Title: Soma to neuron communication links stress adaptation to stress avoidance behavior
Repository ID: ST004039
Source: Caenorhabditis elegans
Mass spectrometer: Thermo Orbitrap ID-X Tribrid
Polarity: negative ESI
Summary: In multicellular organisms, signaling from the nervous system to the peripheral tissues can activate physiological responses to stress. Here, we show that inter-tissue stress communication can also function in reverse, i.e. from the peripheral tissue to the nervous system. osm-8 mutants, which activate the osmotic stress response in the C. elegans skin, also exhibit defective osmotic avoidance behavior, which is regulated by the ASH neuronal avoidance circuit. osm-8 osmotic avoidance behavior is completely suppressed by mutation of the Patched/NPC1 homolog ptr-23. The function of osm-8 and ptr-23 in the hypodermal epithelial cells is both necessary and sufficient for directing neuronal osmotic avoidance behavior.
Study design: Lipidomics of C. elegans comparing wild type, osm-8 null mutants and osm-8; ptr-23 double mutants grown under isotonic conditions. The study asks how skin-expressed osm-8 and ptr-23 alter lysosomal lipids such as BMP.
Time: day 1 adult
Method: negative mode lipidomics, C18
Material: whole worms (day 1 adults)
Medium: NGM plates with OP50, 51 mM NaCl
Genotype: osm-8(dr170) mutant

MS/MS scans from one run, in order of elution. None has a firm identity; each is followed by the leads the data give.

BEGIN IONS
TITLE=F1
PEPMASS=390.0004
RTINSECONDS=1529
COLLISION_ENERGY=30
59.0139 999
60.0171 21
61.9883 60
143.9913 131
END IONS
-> Probably not a sample metabolite as such: salt cluster ion, C8H12NO11Na4-. The spectrum may be mixed.

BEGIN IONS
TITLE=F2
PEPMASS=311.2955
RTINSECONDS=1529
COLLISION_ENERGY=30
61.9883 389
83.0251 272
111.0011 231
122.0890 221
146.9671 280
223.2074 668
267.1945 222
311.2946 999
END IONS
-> Ion formula probably C20H39O2-. The spectrum may be mixed.

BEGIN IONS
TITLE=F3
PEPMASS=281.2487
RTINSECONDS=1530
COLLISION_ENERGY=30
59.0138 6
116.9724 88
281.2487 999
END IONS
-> Ion formula probably C18H33O2-.

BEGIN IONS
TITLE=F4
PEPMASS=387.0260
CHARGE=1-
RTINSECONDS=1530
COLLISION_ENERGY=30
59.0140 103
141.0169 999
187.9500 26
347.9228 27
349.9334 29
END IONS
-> Probably not a sample metabolite as such: salt cluster ion, C10H15O10Na4-. A better scan would help confirm this.

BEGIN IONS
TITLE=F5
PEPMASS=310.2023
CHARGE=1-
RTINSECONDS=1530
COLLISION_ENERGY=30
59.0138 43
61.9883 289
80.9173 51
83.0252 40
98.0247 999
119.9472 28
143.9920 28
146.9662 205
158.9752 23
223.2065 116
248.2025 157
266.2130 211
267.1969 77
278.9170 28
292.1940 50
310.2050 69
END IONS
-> Ion formula probably C17H28NO4-.
Annotated peaks: m/z 59.0138 C2H3O2- | m/z 98.0247 C4H4NO2- | m/z 223.2065 C15H27O- loss of C2HNO3 | m/z 248.2025 C16H26NO- loss of CH2O3 | m/z 266.2130 C16H28NO2- loss of CO2 | m/z 267.1969 C16H27O3- loss of HNCO | m/z 310.2050 precursor

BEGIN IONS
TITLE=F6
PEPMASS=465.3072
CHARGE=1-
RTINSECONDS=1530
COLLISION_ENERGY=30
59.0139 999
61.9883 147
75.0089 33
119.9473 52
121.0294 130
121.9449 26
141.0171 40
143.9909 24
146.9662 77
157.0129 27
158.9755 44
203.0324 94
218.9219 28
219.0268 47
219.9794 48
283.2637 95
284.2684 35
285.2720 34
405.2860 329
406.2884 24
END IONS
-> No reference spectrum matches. No formula scored well. Mass differences fit C2H4O2 to 405.2860.

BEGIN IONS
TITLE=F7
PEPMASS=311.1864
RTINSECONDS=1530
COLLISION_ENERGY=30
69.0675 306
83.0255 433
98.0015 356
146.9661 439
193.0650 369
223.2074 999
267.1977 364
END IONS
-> Ion formula C17H27O5-; adduct and structure open. A better scan would help confirm this. The spectrum may be mixed.

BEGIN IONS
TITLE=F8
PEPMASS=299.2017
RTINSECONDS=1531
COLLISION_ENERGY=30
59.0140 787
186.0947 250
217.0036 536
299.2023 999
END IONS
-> Ion formula probably C20H27O2-. A better scan would help confirm this. The spectrum may be mixed.
Annotated peaks: m/z 59.0140 C2H3O2- | m/z 299.2023 precursor

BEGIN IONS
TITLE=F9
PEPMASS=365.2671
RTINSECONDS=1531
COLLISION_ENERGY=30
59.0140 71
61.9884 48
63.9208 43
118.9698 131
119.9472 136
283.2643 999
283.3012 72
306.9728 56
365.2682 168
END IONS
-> Ion formula probably C20H38NaO4-. This ion alone may not settle the call.
Annotated peaks: m/z 59.0140 C2H3O2- | m/z 283.2643 C18H35O2- loss of C2H3NaO2 | m/z 365.2682 precursor

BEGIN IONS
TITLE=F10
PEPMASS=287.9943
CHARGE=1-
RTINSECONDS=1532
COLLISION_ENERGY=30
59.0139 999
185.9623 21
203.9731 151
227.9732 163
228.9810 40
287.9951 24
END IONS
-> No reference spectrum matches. Candidate ion formulas, none certain: C8H8N3O5P2- (100% of fragment height); C6H11NO8PS- (94% of fragment height). Top candidate: [M-H]- of C8H9N3O5P2. If C8H8N3O5P2-: fragments: 227.9732 C6H4N3O3P2-, 203.9731 C4H4N3O3P2-, 59.0139 C2H3O2-. Mass differences fit C2H4O2 to 227.9732.

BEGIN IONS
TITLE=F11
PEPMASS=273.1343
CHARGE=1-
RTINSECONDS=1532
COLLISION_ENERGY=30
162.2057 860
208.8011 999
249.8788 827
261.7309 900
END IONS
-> Ion formula probably C13H21O6-. A better scan would help confirm this. Some main peaks are unassigned, so the spectrum may be mixed.

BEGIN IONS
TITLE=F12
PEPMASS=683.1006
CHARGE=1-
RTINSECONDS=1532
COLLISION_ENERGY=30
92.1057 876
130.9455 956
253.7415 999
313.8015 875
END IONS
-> Reads as inorganic or metal-containing ion.

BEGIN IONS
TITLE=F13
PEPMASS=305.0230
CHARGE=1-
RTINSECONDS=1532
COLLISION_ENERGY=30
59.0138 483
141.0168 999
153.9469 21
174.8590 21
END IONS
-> Probably not a sample metabolite as such: salt cluster ion, C8H12O8Na3-. A better scan would help confirm this.

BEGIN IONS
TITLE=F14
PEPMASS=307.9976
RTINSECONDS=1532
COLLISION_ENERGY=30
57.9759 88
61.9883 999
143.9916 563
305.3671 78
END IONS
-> Probably not a sample metabolite as such: salt cluster ion, C6H9NO9Na3-. A better scan would help confirm this.

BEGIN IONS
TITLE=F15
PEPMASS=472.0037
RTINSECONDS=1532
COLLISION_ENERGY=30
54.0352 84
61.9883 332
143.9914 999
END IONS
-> Probably not a sample metabolite as such: salt cluster ion, C10H15NO13Na5-.

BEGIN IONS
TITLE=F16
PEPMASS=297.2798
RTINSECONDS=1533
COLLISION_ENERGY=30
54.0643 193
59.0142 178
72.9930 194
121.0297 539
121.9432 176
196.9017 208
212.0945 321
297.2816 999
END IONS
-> Ion formula C19H37O2-; adduct and structure open. A better scan would help confirm this. The spectrum may be mixed.

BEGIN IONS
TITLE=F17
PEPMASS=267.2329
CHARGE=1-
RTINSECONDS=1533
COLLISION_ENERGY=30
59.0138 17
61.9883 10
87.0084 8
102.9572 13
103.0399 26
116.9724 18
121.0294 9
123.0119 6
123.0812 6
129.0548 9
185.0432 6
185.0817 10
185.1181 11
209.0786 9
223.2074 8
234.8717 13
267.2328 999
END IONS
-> Ion formula probably C17H31O2-.

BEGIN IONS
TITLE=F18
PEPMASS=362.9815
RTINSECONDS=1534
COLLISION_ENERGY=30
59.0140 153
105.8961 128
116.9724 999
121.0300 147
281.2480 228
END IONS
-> Probably not a sample metabolite as such: salt cluster ion, C8H12O8ClNa4-.

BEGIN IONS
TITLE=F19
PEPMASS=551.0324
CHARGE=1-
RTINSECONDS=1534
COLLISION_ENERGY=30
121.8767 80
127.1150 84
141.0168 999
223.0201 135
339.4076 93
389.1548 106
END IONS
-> Probably not a sample metabolite as such: salt cluster ion, C14H21O14Na6-. A better scan would help confirm this.

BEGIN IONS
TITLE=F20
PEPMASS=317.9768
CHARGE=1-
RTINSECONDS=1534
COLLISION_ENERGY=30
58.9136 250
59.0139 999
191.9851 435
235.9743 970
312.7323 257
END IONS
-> Probably not a sample metabolite as such: salt cluster ion, C6H11NO8PNaK-. A better scan would help confirm this.

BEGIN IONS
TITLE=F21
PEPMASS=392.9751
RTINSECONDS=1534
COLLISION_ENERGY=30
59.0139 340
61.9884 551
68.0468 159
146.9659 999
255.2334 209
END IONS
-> Probably not a sample metabolite as such: salt cluster ion, C6H9N2O12Na4-. The spectrum may be mixed.

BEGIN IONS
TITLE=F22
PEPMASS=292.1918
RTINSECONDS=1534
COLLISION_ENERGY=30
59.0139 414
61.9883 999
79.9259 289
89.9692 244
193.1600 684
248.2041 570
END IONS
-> Ion formula probably C17H26NO3-. This ion alone may not settle the call. The spectrum may be mixed.
Annotated peaks: m/z 59.0139 C2H3O2- | m/z 193.1600 C13H21O- loss of C4H5NO2
